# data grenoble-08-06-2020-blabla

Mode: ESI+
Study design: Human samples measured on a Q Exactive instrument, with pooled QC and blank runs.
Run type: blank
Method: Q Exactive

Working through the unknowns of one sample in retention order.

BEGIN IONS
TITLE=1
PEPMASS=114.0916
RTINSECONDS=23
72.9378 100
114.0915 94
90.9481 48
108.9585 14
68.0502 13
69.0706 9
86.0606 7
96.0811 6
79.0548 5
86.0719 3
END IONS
Likely formula C6H11NO ([M+H]+, ion C6H12NO+).

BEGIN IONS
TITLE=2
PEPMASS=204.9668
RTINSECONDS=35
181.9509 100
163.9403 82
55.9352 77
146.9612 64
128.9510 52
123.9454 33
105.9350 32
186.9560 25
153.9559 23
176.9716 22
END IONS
Likely inorganic or metal-containing ion. Confidence 0.80.

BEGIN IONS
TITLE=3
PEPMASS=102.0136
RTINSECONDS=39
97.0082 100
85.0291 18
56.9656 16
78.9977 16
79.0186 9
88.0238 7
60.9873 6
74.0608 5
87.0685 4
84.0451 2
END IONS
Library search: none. No formula scored well.

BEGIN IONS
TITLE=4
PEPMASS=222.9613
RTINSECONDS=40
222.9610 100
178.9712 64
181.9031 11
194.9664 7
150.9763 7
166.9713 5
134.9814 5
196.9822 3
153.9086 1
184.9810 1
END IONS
Likely inorganic or metal-containing ion. Confidence 0.80.

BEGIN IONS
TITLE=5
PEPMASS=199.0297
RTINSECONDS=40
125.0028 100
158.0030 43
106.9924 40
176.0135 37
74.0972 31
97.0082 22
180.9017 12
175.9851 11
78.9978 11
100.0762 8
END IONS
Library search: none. No formula scored well.

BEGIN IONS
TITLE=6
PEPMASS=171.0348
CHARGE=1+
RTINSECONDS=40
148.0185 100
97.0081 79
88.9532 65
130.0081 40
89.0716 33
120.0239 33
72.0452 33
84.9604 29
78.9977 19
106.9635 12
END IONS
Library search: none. No formula scored well.

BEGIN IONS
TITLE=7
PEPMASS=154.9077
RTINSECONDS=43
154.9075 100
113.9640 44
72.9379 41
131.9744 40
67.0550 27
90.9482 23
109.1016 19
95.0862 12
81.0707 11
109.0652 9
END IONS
Likely inorganic or metal-containing ion. Confidence 0.80.

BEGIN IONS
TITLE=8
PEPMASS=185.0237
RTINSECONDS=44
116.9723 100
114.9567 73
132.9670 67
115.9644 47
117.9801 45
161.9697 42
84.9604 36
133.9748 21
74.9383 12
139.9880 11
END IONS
Likely inorganic or metal-containing ion. Confidence 0.80.

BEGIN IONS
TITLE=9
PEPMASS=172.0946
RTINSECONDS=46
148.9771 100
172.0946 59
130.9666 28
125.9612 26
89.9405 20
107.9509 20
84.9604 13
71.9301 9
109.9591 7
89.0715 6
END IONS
Ion formula C6H15NNaO3+; adduct and structure open. This ion alone may not settle the call. Some main peaks are unassigned, so the spectrum may be mixed.

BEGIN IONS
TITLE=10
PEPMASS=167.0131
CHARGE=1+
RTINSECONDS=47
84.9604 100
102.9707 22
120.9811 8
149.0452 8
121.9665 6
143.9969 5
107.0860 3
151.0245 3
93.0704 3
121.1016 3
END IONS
Likely inorganic or metal-containing ion. Confidence 0.80.

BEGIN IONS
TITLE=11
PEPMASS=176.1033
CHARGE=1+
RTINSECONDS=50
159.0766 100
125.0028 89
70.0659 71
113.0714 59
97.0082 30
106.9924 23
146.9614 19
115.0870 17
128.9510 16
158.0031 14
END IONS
[M+H]+ of C6H13N3O3, probably Citrulline, NC(=O)NCCCC(N)C(=O)O. This scan alone may not settle the call. Confidence 0.86.
Structure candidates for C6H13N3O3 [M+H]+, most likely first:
- Citrulline, NC(=O)NCCCC(N)C(=O)O, p=86%
- something else, p=14%
Annotated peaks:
- 70.0659 = C4H8N+
- 113.0714 = C5H9N2O+ loss of CH5NO2
- 115.0870 = C5H11N2O+ loss of CH3NO2
- 159.0766 = C6H11N2O3+ loss of NH3

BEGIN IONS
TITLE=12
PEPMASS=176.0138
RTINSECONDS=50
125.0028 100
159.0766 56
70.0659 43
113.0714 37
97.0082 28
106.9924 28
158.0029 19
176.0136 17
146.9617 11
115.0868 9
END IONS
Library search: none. No formula scored well. Precursor loses H2O to 158.0029.

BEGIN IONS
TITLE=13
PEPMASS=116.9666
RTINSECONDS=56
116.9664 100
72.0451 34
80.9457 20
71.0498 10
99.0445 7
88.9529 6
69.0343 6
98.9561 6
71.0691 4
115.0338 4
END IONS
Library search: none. No formula scored well. Precursor loses H2O to 98.9561, 2 H2O to 80.9457.

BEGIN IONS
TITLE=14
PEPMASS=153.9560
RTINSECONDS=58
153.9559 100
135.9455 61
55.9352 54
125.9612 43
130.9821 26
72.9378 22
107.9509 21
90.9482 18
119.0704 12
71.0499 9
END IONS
Likely iron adduct ion: FeC2H5NO2Na+. Confidence 0.97.

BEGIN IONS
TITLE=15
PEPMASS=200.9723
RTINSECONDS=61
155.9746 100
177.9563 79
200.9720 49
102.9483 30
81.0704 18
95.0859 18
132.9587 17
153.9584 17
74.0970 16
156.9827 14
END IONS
Likely inorganic or metal-containing ion. Confidence 0.80.

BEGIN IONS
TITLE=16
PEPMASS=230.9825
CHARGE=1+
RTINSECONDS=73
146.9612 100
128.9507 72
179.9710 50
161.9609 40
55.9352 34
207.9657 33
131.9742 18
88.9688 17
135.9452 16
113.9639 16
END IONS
Likely inorganic or metal-containing ion. Confidence 0.80.

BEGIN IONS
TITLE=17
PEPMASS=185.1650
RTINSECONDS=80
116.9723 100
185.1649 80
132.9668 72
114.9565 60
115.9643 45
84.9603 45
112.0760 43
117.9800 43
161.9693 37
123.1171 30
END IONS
Ion formula C10H21N2O+; adduct and structure open. Some main peaks are unassigned, so the spectrum may be mixed.

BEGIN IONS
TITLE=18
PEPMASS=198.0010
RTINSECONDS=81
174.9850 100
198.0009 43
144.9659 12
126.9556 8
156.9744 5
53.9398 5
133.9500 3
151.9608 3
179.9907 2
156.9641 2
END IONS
Likely inorganic or metal-containing ion. Confidence 0.80.

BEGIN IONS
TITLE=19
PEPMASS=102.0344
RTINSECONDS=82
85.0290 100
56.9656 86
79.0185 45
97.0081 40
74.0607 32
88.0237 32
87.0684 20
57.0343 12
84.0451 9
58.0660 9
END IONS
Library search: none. No formula scored well.

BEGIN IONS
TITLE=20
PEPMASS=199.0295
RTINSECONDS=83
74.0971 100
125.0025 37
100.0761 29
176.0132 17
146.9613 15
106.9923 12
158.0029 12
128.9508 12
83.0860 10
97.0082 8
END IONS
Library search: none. No formula scored well.

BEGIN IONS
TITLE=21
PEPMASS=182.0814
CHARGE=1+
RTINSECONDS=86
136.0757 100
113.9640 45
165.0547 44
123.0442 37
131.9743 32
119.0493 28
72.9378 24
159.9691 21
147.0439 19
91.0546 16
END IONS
[M+H]+ of C9H11NO3, probably Tyrosine, NC(Cc1ccc(O)cc1)C(=O)O. Confidence 0.73.
Structure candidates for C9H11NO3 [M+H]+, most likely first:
- Tyrosine, NC(Cc1ccc(O)cc1)C(=O)O, p=73%
- something else, p=27%
Annotated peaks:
- 91.0546 = C7H7+ benzyl/tropylium
- 119.0493 = C8H7O+ loss of CH5NO2
- 123.0442 = C7H7O2+ loss of C2H5NO
- 136.0757 = C8H10NO+ tyrosine immonium
- 147.0439 = C9H7O2+ loss of H2O + NH3
- 165.0547 = C9H9O3+ loss of NH3

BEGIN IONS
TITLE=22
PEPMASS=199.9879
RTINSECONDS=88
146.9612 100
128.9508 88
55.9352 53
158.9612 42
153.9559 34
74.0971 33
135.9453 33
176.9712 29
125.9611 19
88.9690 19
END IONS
Likely inorganic or metal-containing ion. Confidence 0.80.

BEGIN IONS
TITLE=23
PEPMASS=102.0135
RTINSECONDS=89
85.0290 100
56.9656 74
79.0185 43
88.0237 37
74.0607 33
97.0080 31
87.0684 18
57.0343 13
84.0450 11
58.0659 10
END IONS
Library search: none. No formula scored well.

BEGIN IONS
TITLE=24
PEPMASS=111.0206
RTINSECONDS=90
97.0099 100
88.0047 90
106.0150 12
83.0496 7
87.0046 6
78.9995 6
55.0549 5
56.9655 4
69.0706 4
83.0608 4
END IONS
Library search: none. No formula scored well.

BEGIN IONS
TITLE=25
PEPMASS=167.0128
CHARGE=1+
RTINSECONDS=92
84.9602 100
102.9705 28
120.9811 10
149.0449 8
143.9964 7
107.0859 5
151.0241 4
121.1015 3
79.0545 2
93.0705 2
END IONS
Likely inorganic or metal-containing ion. Confidence 0.80.

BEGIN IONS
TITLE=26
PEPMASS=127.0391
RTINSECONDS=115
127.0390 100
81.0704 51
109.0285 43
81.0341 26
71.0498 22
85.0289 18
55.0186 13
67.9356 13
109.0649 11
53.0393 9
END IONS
Ion formula C6H7O3+; adduct and structure open. Confidence 1.00.
Annotated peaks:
- 53.0393 = C4H5+ loss of C2H2O3
- 55.0186 = C3H3O+ loss of C3H4O2
- 71.0498 = C4H7O+ loss of C2O2
- 81.0341 = C5H5O+ loss of CH2O2
- 85.0289 = C4H5O2+ loss of C2H2O
- 109.0285 = C6H5O2+ loss of H2O
- 127.0390 = precursor

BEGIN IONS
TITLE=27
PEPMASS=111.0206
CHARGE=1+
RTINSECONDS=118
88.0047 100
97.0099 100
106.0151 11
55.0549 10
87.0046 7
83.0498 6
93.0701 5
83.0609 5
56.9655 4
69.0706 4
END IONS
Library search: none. No formula scored well.

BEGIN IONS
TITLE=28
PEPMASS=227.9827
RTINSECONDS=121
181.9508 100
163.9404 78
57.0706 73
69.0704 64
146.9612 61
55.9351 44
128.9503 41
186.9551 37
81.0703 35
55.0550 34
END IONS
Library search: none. No formula scored well.

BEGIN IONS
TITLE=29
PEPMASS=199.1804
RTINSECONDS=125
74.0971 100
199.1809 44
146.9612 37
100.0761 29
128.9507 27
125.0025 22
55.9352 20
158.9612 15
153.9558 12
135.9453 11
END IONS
Ion formula C11H23N2O+; adduct and structure open. This scan alone may not settle the call.

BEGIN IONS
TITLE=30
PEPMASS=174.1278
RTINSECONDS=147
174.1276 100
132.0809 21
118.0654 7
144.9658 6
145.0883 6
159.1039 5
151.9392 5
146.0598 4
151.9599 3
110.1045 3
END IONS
Likely formula C12H15N ([M+H]+, ion C12H16N+). Confidence 0.90.
Structure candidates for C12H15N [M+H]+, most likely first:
- 2,2,4-Trimethyl-1,2-dihydroquinoline, CC1=CC(C)(C)Nc2ccccc21, p=33%
- something else, p=67%
Annotated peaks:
- 118.0654 = C8H8N+ loss of C4H8
- 132.0809 = C9H10N+ loss of C3H6
- 145.0883 = C10H11N+•
- 159.1039 = C11H13N+•
- 174.1276 = precursor

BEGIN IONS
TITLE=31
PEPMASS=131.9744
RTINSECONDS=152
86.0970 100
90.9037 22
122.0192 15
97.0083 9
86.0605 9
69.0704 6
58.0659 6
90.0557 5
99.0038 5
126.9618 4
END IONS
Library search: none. No formula scored well.

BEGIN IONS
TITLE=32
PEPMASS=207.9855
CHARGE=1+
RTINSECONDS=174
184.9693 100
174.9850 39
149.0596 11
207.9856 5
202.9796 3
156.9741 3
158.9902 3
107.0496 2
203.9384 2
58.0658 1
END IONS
Likely inorganic or metal-containing ion. Confidence 0.80.

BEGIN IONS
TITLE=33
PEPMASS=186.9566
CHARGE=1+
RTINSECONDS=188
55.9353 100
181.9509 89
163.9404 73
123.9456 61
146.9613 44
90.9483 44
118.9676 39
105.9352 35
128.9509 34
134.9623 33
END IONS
Likely inorganic or metal-containing ion. Confidence 0.80.

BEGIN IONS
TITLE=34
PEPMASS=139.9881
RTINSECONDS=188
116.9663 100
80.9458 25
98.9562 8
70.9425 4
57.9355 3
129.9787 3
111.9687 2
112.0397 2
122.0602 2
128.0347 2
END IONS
Likely inorganic or metal-containing ion. Confidence 0.80.
